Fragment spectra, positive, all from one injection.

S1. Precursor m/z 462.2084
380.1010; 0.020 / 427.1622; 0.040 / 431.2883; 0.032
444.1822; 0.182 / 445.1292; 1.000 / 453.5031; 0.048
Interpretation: Tentative composition C24H32NO8+. This ion alone may not settle the call. Some main peaks are unassigned, so the spectrum may be mixed. Eluted at 470 s.

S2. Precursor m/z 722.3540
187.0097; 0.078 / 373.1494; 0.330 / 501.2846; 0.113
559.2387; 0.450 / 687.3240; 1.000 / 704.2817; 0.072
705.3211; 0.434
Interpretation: Tentative composition C33H56NO16+. This scan alone may not settle the call. Eluted at 518 s.

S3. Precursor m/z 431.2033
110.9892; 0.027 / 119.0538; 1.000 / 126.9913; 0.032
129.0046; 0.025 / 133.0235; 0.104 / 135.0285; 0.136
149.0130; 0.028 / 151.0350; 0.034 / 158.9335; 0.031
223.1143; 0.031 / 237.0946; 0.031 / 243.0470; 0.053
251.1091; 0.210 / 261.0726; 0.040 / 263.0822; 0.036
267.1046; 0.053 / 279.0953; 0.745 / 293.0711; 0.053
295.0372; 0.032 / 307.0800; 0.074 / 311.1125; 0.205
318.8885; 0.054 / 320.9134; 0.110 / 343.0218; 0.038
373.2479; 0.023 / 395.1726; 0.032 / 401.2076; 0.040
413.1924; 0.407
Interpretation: Ion formula C24H31O7+; adduct and structure open. This scan alone may not settle the call. Eluted at 479 s.

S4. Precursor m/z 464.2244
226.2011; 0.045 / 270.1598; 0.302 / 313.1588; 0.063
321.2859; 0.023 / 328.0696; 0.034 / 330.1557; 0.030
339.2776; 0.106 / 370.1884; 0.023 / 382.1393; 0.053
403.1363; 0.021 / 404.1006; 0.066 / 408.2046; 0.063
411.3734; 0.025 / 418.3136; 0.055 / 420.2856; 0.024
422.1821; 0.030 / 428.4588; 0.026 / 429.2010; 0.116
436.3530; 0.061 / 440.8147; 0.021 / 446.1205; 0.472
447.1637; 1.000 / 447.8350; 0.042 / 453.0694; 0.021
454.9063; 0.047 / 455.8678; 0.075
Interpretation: Tentative composition C24H34NO8+. This scan alone may not settle the call. Some main peaks are unassigned, so the spectrum may be mixed. Eluted at 500 s.

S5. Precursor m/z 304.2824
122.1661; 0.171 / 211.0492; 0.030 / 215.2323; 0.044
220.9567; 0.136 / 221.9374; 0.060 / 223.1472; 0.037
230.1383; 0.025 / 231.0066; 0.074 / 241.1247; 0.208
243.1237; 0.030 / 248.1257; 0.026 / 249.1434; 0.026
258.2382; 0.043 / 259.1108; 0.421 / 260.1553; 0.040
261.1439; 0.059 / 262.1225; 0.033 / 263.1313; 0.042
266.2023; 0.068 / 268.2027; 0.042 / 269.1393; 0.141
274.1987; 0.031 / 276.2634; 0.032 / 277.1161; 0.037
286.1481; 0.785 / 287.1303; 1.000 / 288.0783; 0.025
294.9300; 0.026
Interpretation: Ion formula C17H38NO3+; adduct and structure open. This scan alone may not settle the call. Some main peaks are unassigned, so the spectrum may be mixed. Eluted at 485 s.

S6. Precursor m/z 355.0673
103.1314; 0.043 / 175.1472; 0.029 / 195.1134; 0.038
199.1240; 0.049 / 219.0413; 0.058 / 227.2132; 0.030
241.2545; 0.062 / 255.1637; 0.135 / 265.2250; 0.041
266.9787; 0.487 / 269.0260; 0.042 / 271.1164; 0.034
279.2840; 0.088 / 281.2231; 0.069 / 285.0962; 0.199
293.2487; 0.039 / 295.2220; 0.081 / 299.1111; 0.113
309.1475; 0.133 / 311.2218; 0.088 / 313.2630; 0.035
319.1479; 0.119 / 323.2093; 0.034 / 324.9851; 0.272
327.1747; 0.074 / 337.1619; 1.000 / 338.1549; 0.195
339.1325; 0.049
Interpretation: Likely inorganic or metal-containing ion. This scan alone may not settle the call. Eluted at 477 s.

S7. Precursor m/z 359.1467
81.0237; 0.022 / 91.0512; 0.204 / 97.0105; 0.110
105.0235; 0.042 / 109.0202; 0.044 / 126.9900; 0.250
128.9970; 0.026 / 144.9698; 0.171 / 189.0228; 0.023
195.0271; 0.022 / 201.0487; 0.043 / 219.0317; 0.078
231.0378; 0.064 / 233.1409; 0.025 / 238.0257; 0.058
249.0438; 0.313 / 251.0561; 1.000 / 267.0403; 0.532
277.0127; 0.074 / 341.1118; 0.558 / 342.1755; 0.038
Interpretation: Tentative composition C20H23O6+. This scan alone may not settle the call. Some main peaks are unassigned, so the spectrum may be mixed. Eluted at 513 s.

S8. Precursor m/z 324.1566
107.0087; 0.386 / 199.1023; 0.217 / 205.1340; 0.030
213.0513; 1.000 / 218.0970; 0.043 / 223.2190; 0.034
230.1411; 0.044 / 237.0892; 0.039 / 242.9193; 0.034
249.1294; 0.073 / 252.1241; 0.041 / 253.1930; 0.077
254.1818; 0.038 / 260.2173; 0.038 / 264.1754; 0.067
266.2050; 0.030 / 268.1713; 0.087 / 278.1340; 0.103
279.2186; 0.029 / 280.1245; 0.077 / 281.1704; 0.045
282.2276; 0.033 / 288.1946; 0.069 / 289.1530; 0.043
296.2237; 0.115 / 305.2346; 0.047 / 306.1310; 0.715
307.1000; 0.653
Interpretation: Tentative composition C20H22NO3+. This scan alone may not settle the call. Some main peaks are unassigned, so the spectrum may be mixed. Eluted at 496 s.

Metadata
Organism: Homo sapiens
Mass spectrometer: LTQ Orbitrap Velos
Preparation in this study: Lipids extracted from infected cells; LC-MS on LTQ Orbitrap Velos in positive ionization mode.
Run details: material: cells; time: 24 h post-infection; dose: MOI 5; strain: 2B4; treatment: icSARS-CoV infection; method: lipidomics, positive ionization, LTQ Orbitrap Velos
Dataset: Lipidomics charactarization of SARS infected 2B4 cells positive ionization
